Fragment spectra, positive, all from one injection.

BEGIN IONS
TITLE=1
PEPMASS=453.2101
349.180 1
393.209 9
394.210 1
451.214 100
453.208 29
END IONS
Composition C18H38KO10+; not identified further. Another ion of the same compound would help confirm this. Much of the strong signal is not assigned to this ion. RT 158 s.

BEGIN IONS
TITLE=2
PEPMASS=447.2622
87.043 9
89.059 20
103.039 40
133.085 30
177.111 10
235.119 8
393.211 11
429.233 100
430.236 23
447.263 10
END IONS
Low-mass fragments fit 103.039 C4H7O3+, 89.059 C4H9O2+, 87.043 C4H7O2+. Formula: undetermined. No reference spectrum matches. RT 159 s.

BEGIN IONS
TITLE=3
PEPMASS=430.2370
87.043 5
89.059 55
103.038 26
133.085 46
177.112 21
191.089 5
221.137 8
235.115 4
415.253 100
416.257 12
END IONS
Low-mass fragments fit 103.038 C4H7O3+, 89.059 C4H9O2+, 87.043 C4H7O2+. Formula: undetermined. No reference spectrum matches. RT 160 s.

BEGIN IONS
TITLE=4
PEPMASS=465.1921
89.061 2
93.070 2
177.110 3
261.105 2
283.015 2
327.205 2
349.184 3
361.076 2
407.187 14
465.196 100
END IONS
Tentative composition C18H34NaO12+. A better scan would help confirm this. RT 162 s.

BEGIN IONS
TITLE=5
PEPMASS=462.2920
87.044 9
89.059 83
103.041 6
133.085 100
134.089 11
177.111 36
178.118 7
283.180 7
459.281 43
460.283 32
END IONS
Tentatively OCCOCCOCCOCCOCCOCCOCCOCCOCCOCO or a related isomer (C19H40O11, [M+NH4]+). RT 163 s.
Peak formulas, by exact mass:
  m/z 87.044 C4H7O2+
  m/z 89.059 C4H9O2+
  m/z 133.085 C6H13O3+
Possible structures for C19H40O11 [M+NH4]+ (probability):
  OCCOCCOCCOCCOCCOCCOCCOCCOCCOCO, p=0.41
  OCCOCCOCCOCCOCCOCCOCCOCCOCC(O)CO (in silico), p=0.03
  not listed, p=0.56

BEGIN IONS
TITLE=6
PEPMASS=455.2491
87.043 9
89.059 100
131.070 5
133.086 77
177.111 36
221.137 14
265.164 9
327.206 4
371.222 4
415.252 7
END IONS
Tentative composition C20H39O11+. A better scan would help confirm this. RT 164 s.
Peak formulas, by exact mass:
  m/z 89.059 C4H9O2+
  m/z 131.070 C6H11O3+
  m/z 133.086 C6H13O3+
  m/z 221.137 C10H21O5+
  m/z 265.164 C12H25O6+

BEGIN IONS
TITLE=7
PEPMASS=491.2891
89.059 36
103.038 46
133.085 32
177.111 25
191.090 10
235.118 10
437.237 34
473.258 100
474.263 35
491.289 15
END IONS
Tentative composition C28H44O5P+. This spectrum alone may not be enough to confirm it. RT 165 s.

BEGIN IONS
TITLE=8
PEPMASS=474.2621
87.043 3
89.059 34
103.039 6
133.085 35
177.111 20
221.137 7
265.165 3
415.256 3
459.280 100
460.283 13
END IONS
Low-mass fragments fit 103.039 C4H7O3+, 89.059 C4H9O2+. Formula: undetermined. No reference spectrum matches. RT 166 s.

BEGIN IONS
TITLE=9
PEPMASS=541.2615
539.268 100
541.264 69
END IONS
Tentative composition C22H46KO12+. Another ion of the same compound would help confirm this. Much of the strong signal is not assigned to this ion. RT 170 s.

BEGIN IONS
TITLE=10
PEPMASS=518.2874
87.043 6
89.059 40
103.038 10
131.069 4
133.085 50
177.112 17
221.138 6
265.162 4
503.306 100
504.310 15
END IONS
Low-mass fragments fit 103.038 C4H7O3+, 89.059 C4H9O2+, 87.043 C4H7O2+. Formula: undetermined. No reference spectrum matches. RT 172 s.

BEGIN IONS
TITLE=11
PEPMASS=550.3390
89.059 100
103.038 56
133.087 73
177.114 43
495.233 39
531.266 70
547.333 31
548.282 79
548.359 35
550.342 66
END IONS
Low-mass fragments fit 133.087 C6H13O3+, 103.038 C4H7O3+, 89.059 C4H9O2+. Formula: undetermined. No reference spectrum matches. RT 173 s.

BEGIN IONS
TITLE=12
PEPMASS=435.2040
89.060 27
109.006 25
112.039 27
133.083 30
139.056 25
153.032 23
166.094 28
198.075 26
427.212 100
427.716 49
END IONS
Low-mass fragments fit 112.039 C5H6NO2+, 89.060 C4H9O2+. Formula: undetermined. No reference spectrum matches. RT 174 s.

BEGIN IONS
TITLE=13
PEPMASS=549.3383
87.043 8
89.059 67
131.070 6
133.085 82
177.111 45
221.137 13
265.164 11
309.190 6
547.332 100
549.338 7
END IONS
Low-mass fragments fit 131.070 C6H11O3+, 89.059 C4H9O2+, 87.043 C4H7O2+. Formula: undetermined. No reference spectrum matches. RT 174 s.

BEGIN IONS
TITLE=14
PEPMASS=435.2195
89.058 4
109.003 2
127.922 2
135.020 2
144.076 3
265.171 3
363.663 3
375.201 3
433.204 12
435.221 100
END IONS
Tentative composition C18H36NaO10+. Another ion of the same compound would help confirm this. RT 177 s.

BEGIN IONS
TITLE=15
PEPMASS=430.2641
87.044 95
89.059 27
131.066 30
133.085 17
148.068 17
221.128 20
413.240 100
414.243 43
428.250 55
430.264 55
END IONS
Ion C18H40NO10+, likely [M+NH4]+ of C18H36O10; structure open. A better scan would help confirm this. RT 178 s.
Peak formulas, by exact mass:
  m/z 87.044 C4H7O2+
  m/z 89.059 C4H9O2+
  m/z 133.085 C6H13O3+
  m/z 413.240 C18H37O10+ loss of NH3
  m/z 430.264 precursor
Possible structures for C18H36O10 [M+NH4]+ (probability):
  CC(=O)OCCOCCOCCOCCOCCOCCOCCOCCO (in silico), p=0.16
  not listed, p=0.84

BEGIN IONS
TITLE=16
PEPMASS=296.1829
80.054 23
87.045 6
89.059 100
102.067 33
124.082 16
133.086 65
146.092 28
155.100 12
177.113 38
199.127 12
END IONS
Low-mass fragments fit 89.059 C4H9O2+, 87.045 C4H7O2+. Formula: undetermined. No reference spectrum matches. RT 181 s.

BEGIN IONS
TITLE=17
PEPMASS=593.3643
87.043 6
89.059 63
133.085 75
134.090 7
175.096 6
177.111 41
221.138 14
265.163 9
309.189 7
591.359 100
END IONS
Low-mass fragments fit 89.059 C4H9O2+, 87.043 C4H7O2+. Formula: undetermined. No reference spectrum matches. RT 181 s.

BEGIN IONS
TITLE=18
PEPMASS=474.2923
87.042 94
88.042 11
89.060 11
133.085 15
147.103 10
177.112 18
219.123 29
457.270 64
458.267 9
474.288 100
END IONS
Tentative composition C20H44NO11+. A better scan would help confirm this. RT 182 s.

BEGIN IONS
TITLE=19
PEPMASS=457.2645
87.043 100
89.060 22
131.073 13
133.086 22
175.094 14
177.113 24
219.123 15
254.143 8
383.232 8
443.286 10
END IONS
Tentative composition C20H41O11+. RT 183 s.
Peak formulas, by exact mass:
  m/z 87.043 C4H7O2+
  m/z 89.060 C4H9O2+
  m/z 133.086 C6H13O3+
  m/z 219.123 C10H19O5+
Possible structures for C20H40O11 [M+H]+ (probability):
  COC(=O)CCOCCOCCOCCOCCOCCOCCOCCOCCO, p=0.10
  CC(=O)OCCOCCOCCOCCOCCOCCOCCOCCOCCO (in silico), p=0.05
  not listed, p=0.85

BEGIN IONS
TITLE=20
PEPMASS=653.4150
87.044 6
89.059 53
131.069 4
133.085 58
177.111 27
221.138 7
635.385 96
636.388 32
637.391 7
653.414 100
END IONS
Low-mass fragments fit 89.059 C4H9O2+, 87.044 C4H7O2+. Formula: undetermined. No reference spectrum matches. RT 183 s.

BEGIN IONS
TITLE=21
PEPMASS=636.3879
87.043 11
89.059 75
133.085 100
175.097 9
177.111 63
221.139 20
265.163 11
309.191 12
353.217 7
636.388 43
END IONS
Low-mass fragments fit 89.059 C4H9O2+, 87.043 C4H7O2+. Formula: undetermined. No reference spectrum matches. RT 183 s.

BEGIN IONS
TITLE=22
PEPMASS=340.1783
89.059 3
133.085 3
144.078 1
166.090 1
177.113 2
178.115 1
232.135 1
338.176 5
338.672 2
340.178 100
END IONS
Low-mass fragments fit 89.059 C4H9O2+. Formula: undetermined. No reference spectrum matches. RT 183 s.

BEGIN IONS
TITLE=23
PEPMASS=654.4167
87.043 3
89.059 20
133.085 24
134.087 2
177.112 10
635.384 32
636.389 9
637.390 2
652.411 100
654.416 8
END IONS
[M+NH4]+ of C28H58O15, probably HO-PEG14-OH, OCCOCCOCCOCCOCCOCCOCCOCCOCCOCCOCCOCCOCCOCCO. Class: Organooxygen compounds. The selected precursor is its M+2 isotope peak. RT 184 s.

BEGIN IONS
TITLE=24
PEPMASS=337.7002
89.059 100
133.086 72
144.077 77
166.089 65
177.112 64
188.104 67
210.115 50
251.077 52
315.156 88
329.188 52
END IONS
Low-mass fragments fit 89.059 C4H9O2+. Formula: undetermined. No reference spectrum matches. RT 184 s.

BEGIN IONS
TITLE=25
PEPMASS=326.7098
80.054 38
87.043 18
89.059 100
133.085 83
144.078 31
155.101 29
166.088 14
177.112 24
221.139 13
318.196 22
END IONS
Low-mass fragments fit 89.059 C4H9O2+, 87.043 C4H7O2+. Formula: undetermined. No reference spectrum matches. RT 184 s.

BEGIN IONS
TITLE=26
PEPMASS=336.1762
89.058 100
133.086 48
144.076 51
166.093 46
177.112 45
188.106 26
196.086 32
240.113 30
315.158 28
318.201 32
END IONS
Low-mass fragments fit 144.076 C5H10N3O2+, 133.086 C6H13O3+. Formula: undetermined. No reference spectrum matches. RT 185 s.

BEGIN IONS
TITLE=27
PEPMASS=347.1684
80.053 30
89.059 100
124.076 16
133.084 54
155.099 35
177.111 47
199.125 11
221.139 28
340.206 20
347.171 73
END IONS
Low-mass fragments fit 124.076 C7H10NO+, 89.059 C4H9O2+. Formula: undetermined. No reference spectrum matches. RT 186 s.

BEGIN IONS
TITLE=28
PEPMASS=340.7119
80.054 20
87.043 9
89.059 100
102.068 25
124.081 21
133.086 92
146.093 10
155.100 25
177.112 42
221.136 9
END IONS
Low-mass fragments fit 89.059 C4H9O2+, 87.043 C4H7O2+. Formula: undetermined. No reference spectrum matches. RT 187 s.

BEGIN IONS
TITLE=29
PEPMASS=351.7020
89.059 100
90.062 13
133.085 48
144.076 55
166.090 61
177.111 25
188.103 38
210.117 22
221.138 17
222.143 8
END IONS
Low-mass fragments fit 144.076 C5H10N3O2+, 89.059 C4H9O2+. Formula: undetermined. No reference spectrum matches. RT 188 s.

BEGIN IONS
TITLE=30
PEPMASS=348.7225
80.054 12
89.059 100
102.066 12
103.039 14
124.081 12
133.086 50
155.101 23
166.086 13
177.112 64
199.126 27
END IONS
Low-mass fragments fit 133.086 C6H13O3+, 103.039 C4H7O3+, 89.059 C4H9O2+. Formula: undetermined. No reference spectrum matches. RT 189 s.

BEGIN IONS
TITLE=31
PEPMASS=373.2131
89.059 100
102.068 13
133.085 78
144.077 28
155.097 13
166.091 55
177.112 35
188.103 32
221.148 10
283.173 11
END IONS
Reads as magnesium adduct ion (MgC11H33N4O8+). RT 190 s.

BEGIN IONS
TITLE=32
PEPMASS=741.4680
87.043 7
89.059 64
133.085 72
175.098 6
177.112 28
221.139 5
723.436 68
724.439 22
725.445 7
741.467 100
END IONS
Low-mass fragments fit 89.059 C4H9O2+, 87.043 C4H7O2+. Candidate ion formulas, none certain: C42H65N2O9+ (91% of fragment height). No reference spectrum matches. RT 191 s.

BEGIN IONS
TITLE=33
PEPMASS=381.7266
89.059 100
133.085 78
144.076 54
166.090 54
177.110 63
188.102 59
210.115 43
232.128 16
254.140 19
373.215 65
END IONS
Low-mass fragments fit 144.076 C5H10N3O2+, 89.059 C4H9O2+. Formula: undetermined. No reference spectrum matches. RT 191 s.

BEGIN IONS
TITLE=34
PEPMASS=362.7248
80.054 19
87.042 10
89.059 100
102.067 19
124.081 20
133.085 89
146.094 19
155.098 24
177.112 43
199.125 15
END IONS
Low-mass fragments fit 89.059 C4H9O2+. Formula: undetermined. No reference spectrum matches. RT 192 s.

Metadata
Organism: Homo sapiens
Mass spectrometer: maXis impact HD
Method: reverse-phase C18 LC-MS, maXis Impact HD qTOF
Material: stool (fecal swab)
Extract: 90% ethanol-water
Title: American Gut Phase 1 - Metabolomics
